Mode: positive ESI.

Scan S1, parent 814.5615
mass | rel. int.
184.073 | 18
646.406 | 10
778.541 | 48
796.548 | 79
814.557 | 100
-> Neutral losses: 2 H2O to 778.541. Main product ions: 796.548 C44H79NO9P+, 778.541 C44H77NO8P+, 646.406 C33H61NO9P+, 184.073 C5H15NO4P+. Tentative composition C44H81NO10P+. Likely class: Glycerophospholipids. RT 3.4 min.

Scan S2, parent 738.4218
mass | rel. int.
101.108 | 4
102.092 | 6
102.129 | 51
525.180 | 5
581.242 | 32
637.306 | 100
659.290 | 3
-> Fragments with one fitting formula: 102.129 C6H16N+. Ranked ion formulas (unconfirmed): C42H60NO10+ (score 0.26, explains 89%). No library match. RT 2.6 min.

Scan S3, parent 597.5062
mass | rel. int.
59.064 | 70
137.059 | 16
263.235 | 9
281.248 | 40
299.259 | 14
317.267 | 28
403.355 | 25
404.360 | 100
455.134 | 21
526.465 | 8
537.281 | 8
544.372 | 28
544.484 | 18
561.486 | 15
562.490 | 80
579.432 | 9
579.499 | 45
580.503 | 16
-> Neutral losses: H2O to 579.499, 2 H2O to 561.486. No formula scored well. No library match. RT 2.9 min.

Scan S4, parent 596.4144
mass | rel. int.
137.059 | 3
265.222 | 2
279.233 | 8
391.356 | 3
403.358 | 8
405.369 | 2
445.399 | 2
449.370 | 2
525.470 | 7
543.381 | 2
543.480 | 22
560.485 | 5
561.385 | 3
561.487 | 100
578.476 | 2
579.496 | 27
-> Peaks explained: 403.358 C27H47O2+, 279.233 C18H31O2+. Tentative composition C33H58NO8+. Much of the strong signal is not assigned to this ion. RT 2.9 min.

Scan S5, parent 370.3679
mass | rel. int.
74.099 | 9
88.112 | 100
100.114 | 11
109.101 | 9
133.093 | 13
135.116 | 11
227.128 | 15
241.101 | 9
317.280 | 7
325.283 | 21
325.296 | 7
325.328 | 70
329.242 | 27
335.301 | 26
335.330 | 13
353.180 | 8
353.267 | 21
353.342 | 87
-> Neutral losses: NH3 to 353.342, H2O + NH3 to 335.330. Main product ions: 353.342 C23H45O2+, 335.330 C23H43O+, 88.112 C5H14N+. Ion formula C23H48NO2+; adduct and structure open. RT 3.1 min.

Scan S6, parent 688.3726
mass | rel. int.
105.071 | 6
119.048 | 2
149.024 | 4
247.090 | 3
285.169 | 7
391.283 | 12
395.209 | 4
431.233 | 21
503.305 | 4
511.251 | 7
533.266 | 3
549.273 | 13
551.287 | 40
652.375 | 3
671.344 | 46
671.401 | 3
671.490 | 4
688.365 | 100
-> Ranked ion formulas (unconfirmed): C41H49F3N3O3+ (score 0.09, explains 90%). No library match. RT 3.6 min.

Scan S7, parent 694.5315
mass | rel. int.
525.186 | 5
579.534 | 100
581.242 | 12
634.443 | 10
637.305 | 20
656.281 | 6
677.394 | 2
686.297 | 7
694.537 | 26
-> Ranked ion formulas (unconfirmed): C37H78NO6P2+ (score 0.10, explains 40%). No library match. RT 2.6 min.

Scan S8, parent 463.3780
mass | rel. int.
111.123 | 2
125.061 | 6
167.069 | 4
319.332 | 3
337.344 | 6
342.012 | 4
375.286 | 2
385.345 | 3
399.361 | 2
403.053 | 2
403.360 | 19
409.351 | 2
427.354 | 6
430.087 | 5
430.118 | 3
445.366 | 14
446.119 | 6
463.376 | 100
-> Neutral losses: C2H4O2 to 403.360. No formula scored well. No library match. RT 2.7 min.

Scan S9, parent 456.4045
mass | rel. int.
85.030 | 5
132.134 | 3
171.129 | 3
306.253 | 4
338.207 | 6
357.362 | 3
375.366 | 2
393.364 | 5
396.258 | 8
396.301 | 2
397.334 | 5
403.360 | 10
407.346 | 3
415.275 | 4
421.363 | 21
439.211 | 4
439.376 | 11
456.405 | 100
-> Neutral losses: C3H9N to 397.334. Tentative composition C27H54NO4+. RT 3.1 min.

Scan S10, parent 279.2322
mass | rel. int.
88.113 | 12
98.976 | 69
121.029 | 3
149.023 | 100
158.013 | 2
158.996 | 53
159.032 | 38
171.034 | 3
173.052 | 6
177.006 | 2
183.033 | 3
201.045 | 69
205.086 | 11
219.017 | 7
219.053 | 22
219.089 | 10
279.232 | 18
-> Tentative composition C18H31O2+. Possibly formed in the source. Much of the strong signal is not assigned to this ion. RT 3.6 min.

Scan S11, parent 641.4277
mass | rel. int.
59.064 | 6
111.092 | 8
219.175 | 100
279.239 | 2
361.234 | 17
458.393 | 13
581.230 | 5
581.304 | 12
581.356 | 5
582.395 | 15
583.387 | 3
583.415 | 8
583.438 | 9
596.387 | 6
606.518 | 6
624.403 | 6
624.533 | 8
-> Fragments with one fitting formula: 111.092 C6H11N2+. Ranked ion formulas (unconfirmed): C36H57N4O6+ (score 0.22, explains 68%). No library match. RT 3.4 min.

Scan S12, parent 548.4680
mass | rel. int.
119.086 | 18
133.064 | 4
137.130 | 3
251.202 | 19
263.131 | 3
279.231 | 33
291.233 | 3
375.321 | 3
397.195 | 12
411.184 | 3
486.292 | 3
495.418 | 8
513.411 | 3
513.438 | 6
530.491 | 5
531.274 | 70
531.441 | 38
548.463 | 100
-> Neutral losses: NH3 to 531.441. Fragments with one fitting formula: 119.086 C9H11+. No formula scored well. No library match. RT 3.6 min.

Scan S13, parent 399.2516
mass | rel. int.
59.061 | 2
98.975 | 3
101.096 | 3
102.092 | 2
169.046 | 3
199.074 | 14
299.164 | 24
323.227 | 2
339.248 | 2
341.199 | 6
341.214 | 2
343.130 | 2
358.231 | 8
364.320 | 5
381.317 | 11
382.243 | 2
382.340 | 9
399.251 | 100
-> Tentatively Tri(butoxyethyl)phosphate, CCCCOCCOP(=O)(OCCOCCCC)OCCOCCCC (C18H39O7P, [M+H]+). RT 3.1 min.

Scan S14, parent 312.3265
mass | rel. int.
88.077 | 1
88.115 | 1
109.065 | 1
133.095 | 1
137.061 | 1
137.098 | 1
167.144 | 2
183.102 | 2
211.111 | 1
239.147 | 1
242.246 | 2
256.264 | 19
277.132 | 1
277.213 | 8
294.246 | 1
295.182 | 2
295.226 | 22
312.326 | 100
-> Neutral losses: C4H8 to 256.264. Tentative composition C20H42NO+. RT 3.6 min.

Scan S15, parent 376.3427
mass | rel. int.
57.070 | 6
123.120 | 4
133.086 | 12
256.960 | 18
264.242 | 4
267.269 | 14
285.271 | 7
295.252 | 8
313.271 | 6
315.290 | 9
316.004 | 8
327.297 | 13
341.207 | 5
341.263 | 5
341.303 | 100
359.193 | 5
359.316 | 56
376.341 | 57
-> Neutral losses: NH3 to 359.316. Tentative composition C21H46NO4+. This ion alone may not settle the call. RT 3.5 min.

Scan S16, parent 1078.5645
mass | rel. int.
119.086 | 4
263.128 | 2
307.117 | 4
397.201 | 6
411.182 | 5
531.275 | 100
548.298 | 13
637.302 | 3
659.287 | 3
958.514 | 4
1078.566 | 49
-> Tentative composition C66H80NO12+. This ion alone may not settle the call. Much of the strong signal is not assigned to this ion. RT 2.6 min.

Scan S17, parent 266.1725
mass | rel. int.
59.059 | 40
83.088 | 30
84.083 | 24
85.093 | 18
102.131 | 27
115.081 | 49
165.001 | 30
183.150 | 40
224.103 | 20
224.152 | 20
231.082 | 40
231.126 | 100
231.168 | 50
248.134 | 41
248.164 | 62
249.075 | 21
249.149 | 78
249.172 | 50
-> Neutral losses: H2O to 248.164. No formula scored well. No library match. RT 3.1 min.

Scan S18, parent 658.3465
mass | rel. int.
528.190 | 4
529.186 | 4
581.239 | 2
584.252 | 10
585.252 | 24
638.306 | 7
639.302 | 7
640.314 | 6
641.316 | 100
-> Ranked ion formulas (unconfirmed): C41H47F3NO3+ (score 0.17, explains 65%). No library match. RT 2.5 min.

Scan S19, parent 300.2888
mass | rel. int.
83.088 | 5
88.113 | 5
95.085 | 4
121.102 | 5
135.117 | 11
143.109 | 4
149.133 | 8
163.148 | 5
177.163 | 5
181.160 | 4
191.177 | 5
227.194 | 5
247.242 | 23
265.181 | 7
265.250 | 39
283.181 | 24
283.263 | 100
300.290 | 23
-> Neutral losses: NH3 to 283.263. Tentative composition C18H38NO2+. This ion alone may not settle the call. RT 3.0 min.

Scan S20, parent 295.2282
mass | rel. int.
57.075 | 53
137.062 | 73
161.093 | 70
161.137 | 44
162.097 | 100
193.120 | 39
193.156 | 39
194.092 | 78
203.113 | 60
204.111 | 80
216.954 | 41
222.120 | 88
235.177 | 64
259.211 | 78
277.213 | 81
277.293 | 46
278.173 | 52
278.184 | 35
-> No formula scored well. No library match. RT 3.4 min.

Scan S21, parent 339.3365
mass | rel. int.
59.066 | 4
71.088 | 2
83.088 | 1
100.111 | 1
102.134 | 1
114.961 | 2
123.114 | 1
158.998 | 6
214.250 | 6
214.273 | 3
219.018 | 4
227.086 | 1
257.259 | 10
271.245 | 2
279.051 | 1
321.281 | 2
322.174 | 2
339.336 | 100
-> Tentatively 1-cyclohexyl-3-tetradecylurea, CCCCCCCCCCCCCCNC(=O)NC1CCCCC1 or a related isomer (C21H42N2O, [M+H]+). RT 3.5 min.

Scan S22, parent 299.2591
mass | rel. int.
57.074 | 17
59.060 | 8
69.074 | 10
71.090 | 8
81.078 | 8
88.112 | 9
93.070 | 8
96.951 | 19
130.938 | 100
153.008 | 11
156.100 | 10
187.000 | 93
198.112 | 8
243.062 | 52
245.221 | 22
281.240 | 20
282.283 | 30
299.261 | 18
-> Fragments with one fitting formula: 93.070 C7H9+, 88.112 C5H14N+. No formula scored well. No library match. RT 3.0 min.

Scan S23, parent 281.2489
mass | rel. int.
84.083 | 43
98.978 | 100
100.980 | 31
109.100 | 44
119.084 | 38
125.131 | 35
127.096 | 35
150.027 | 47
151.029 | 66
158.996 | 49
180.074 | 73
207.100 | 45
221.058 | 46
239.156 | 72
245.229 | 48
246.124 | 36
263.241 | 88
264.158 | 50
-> Neutral losses: 2 H2O to 245.229. No formula scored well. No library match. RT 3.4 min.

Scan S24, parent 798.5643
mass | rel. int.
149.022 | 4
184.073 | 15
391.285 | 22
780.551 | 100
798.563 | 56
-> Ion formula C44H81NO9P+; adduct and structure open. RT 3.6 min.

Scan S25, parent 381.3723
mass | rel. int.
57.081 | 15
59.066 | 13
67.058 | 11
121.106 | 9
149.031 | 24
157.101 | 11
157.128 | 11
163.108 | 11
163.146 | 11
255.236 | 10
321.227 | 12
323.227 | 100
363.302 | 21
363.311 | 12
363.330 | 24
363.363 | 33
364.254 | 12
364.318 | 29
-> Neutral losses: H2O to 363.363. Fragments with one fitting formula: 157.101 C12H13+. No formula scored well. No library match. RT 3.2 min.

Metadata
Study design: Glioblastoma stem-like cells (GSC 8-11) were transduced with lentiviral shRNA against ACADM (two hairpins) or a scrambled control to see how lipid levels change when ACADM is knocked down. Each sample was split into four replicates for lipidomics.
Run type: pooled QC
Project: Metabolomics Workbench ST000819 - GNPS - Looking for changes in lipid levels with knock out of ACADM (shACADM) (part II)
Tags: Metabolomics Workbench, ST000819, MS analysis
